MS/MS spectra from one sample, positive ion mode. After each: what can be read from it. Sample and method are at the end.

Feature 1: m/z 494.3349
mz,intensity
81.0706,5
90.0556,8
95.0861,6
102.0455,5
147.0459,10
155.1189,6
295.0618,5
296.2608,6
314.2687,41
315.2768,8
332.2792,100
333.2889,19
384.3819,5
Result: Low-mass fragments fit 95.0861 C7H11+, 90.0556 C3H8NO2+. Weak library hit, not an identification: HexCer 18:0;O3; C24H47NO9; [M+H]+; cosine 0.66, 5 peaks. Observed at 4.2 min.

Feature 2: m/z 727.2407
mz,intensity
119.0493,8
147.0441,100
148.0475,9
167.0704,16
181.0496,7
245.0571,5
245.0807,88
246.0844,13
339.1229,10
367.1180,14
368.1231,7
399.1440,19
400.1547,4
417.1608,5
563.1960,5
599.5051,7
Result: C40H39O13+; most likely C40H38O13 as [M+H]+. No structure assigned. Estimated probability 0.74. Observed at 4.2 min.
Annotated peaks: 119.0493 C8H7O+; 147.0441 C9H7O2+; 167.0704 C9H11O3+; 181.0496 C9H9O4+; 245.0807 C14H13O4+; 339.1229 C20H19O5+; 367.1180 C21H19O6+; 399.1440 C22H23O7+
Ranked candidates for C40H38O13 [M+H]+: COc1cc(C2OC(c3cc(OC)c(O)c(OC)c3)C(COC(=O)C=Cc3ccc(O)cc3)C2COC(=O)C=Cc2ccc(O)cc2)cc(C=O)c1O 10%; something else 90%

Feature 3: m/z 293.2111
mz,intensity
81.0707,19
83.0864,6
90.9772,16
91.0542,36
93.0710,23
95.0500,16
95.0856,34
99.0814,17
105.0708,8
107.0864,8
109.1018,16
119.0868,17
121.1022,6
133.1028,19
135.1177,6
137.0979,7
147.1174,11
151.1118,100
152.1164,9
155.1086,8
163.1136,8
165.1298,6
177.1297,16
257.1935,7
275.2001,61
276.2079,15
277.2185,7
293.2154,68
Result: Precursor loses H2O to 275.2001. Tentative formulas, best first: C18H29O3+ 0.94. Assuming C18H29O3+: fragments: 275.2001 C18H27O2+, 151.1118 C10H15O+, 147.1174 C11H15+, 135.1177 C10H15+, 121.1022 C9H13+, 109.1018 C8H13+, 107.0864 C8H11+, 105.0708 C8H9+, 99.0814 C6H11O+, 95.0856 C7H11+, 95.0500 C6H7O+, 91.0542 C7H7+, 83.0864 C6H11+, 81.0707 C6H9+. Observed at 4.2 min.

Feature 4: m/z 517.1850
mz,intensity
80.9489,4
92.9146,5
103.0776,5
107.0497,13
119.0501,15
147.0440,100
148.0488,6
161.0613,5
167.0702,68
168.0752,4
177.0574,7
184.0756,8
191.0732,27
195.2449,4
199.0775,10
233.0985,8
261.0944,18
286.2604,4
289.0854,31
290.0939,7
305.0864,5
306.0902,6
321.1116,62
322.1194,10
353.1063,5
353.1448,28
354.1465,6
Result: C30H29O8+; most likely C30H28O8 as [M+H]+. No structure assigned. Estimated probability 0.78. Observed at 4.2 min.
Annotated peaks: 107.0497 C7H7O+; 119.0501 C8H7O+; 147.0440 C9H7O2+; 167.0702 C9H11O3+; 289.0854 C19H13O3+; 321.1116 C20H17O4+ (loss of C10H12O4)

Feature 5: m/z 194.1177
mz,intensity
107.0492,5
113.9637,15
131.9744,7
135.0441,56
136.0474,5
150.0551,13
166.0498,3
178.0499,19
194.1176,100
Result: C11H16NO2+; most likely C11H15NO2 as [M+H]+. No structure assigned. Estimated probability 0.74. Observed at 4.2 min.
Annotated peaks: 107.0492 C7H7O+ (loss of C4H9NO); 135.0441 C8H7O2+ (loss of C3H9N); 150.0551 C8H8NO2+ (loss of C3H8); 194.1176 C11H16NO2+ (precursor)

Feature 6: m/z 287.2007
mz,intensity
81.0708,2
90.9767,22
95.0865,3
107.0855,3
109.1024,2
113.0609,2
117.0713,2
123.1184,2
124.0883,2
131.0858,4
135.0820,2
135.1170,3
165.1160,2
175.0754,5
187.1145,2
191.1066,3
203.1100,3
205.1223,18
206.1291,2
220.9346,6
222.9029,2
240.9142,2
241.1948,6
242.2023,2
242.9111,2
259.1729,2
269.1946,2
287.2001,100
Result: Ion formula probably C19H27O2+. The call may need more than this one scan. Estimated probability 0.62. Observed at 4.2 min.
Annotated peaks: 81.0708 C6H9+; 95.0865 C7H11+ (loss of C12H16O2); 107.0855 C8H11+ (loss of C11H16O2); 131.0858 C10H11+ (loss of C9H16O2); 135.1170 C10H15+ (loss of C9H12O2); 175.0754 C11H11O2+ (loss of C8H16); 191.1066 C12H15O2+ (loss of C7H12); 205.1223 C13H17O2+ (loss of C6H10); 241.1948 C18H25+ (loss of CH2O2); 287.2001 C19H27O2+ (precursor)

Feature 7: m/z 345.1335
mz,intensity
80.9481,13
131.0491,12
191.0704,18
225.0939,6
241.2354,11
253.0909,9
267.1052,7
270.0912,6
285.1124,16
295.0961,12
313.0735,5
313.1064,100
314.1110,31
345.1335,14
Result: Precursor loses CH4O to 313.1064, C2H4O2 to 285.1124. Observed at 4.2 min.

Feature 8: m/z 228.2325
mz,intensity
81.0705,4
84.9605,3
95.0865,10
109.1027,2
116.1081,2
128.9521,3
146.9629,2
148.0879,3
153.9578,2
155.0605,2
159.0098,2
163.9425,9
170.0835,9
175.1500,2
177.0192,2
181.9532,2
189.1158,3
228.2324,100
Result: Ion formula probably C14H30NO+. Observed at 4.3 min.

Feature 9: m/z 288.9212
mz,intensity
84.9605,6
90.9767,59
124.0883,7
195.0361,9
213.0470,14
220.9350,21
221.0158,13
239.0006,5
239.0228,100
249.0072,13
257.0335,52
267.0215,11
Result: Likely inorganic or metal-containing ion. A better scan would help confirm this. Estimated probability 0.78. Observed at 4.3 min.

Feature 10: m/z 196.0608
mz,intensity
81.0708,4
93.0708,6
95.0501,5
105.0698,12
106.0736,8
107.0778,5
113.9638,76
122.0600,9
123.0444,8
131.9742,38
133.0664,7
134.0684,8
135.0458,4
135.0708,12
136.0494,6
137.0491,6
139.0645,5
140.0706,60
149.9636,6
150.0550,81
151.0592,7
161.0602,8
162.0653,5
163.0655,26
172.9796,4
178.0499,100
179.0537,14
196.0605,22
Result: Ion formula probably C9H10NO4+. The call may need more than this one scan. Estimated probability 0.64. Observed at 4.3 min.
Annotated peaks: 81.0708 C6H9+ (loss of C3HNO4); 93.0708 C7H9+ (loss of C2HNO4); 95.0501 C6H7O+ (loss of C3H3NO3); 105.0698 C8H9+ (loss of CHNO4); 122.0600 C7H8NO+ (loss of C2H2O3); 123.0444 C7H7O2+ (loss of C2H3NO2); 140.0706 C7H10NO2+ (loss of C2O2); 150.0550 C8H8NO2+ (loss of CH2O2); 178.0499 C9H8NO3+ (loss of H2O); 196.0605 C9H10NO4+ (precursor)
Ranked candidates for C9H9NO4 [M+H]+: 2-Hydroxy-7-methoxy-2H-1,4-benzoxazin-3(4H)-one, COc1ccc2c(c1)OC(O)C(=O)N2 22%; something else 78%

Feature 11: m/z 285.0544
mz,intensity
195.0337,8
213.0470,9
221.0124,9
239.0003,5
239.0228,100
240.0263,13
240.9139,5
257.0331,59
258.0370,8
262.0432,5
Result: Likely metal adduct ion. Estimated probability 0.52. Observed at 4.3 min.

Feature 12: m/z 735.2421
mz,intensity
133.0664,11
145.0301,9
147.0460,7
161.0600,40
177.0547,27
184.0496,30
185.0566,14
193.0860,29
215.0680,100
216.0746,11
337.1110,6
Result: Ion formula probably C40H40NaO12+. Estimated probability 0.89. Observed at 4.3 min.
Annotated peaks: 161.0600 C10H9O2+; 177.0547 C10H9O3+; 184.0496 C10H9NaO2+•; 185.0566 C10H10NaO2+; 193.0860 C11H13O3+; 215.0680 C11H12NaO3+; 337.1110 C11H22NaO10+
Ranked candidates for C20H20O6 [2M+Na]+: Sinapyl p-coumarate, COc1cc(C=CCOC(=O)C=Cc2ccc(O)cc2)cc(OC)c1O 30%; something else 70%

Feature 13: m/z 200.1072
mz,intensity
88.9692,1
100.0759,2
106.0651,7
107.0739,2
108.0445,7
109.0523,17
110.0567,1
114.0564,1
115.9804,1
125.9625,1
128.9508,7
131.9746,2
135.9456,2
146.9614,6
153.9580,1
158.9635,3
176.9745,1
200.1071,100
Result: C13H14NO+; most likely C13H13NO as [M+H]+. No structure assigned. A better scan would help confirm this. Estimated probability 0.87. Observed at 4.3 min.
Annotated peaks: 100.0759 C5H10NO+ (loss of C8H4); 106.0651 C7H8N+ (loss of C6H6O); 107.0739 C7H9N+•; 108.0445 C6H6NO+ (loss of C7H8); 109.0523 C6H7NO+•; 200.1071 C13H14NO+ (precursor)

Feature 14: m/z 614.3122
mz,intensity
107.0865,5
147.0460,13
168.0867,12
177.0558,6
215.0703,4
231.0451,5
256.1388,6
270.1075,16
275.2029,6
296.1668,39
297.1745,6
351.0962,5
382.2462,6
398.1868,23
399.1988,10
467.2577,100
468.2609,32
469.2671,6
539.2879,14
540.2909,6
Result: C29H48N3O9S+; most likely C29H47N3O9S as [M+H]+. No structure assigned. Another ion of the same compound would help confirm this. Estimated probability 0.73. Observed at 4.3 min.
Annotated peaks: 107.0865 C8H11+; 168.0867 C5H14NO5+; 256.1388 C9H22NO7+; 296.1668 C16H26NO2S+; 297.1745 C13H29O5S+; 398.1868 C19H30N2O5S+•; 399.1988 C18H29N3O7+•; 467.2577 C24H39N2O5S+ (loss of C5H9NO4)

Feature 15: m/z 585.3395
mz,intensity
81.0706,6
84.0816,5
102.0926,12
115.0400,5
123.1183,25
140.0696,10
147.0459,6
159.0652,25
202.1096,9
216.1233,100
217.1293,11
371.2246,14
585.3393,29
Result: Ion formula probably C29H49N2O10+. Estimated probability 0.58. Observed at 4.3 min.
Annotated peaks: 81.0706 C6H9+; 84.0816 C5H10N+; 115.0400 C5H7O3+; 159.0652 C7H11O4+; 216.1233 C10H18NO4+; 585.3393 C29H49N2O10+ (precursor)

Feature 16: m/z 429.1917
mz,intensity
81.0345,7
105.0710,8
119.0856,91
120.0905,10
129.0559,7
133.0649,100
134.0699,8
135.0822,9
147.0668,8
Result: Ion formula probably C24H29O7+. Another ion of the same compound would help confirm this. Estimated probability 0.61. Observed at 4.4 min.
Annotated peaks: 81.0345 C5H5O+; 119.0856 C9H11+; 133.0649 C9H9O+

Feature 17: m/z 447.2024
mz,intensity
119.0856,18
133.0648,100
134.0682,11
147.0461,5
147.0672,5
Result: C24H31O8+; most likely C24H30O8 as [M+H]+. No structure assigned. Likely class: Benzene and substituted derivatives. Estimated probability 0.88. Observed at 4.4 min.
Annotated peaks: 119.0856 C9H11+; 133.0648 C9H9O+

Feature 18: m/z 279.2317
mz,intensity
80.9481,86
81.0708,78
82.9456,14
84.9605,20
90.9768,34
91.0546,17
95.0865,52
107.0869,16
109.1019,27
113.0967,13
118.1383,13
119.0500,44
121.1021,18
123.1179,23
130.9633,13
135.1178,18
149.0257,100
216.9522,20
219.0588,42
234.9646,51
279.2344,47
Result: Ion formula C18H31O2+; adduct and structure open. A better scan would help confirm this. Observed at 4.4 min.

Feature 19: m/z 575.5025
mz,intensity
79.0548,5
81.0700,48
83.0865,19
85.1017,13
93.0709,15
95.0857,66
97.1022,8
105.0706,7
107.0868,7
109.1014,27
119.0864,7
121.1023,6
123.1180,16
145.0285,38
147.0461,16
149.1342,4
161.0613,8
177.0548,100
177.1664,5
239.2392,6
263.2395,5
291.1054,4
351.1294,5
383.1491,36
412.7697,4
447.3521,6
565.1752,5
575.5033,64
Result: Ion formula probably C37H67O4+. The call may need more than this one scan. Estimated probability 0.67. Observed at 4.4 min.
Annotated peaks: 79.0548 C6H7+; 81.0700 C6H9+; 83.0865 C6H11+; 85.1017 C6H13+; 93.0709 C7H9+; 95.0857 C7H11+; 97.1022 C7H13+; 105.0706 C8H9+; 109.1014 C8H13+; 119.0864 C9H11+; 145.0285 C9H5O2+; 177.0548 C10H9O3+; 575.5033 C37H67O4+ (precursor)

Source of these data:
Species: Zea mays
Acquired on: Q-Exactive
Preparation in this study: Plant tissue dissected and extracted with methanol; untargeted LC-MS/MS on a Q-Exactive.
Material: corn plant tissue
Extract: methanol
Treatment: untreated control
Title: Corn-Bacillus Interaction V
